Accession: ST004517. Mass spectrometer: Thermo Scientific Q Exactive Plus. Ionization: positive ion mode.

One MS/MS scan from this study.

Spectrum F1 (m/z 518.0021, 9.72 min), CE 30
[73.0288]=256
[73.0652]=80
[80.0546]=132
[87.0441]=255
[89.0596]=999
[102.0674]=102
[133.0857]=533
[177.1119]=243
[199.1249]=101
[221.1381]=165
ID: By mass alone: 133.0857 C6H13O3+, 89.0596 C4H9O2+, 87.0441 C4H7O2+, 73.0652 C4H9O+, 73.0288 C3H5O2+. No formula scored well. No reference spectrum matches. The spectrum may be mixed.
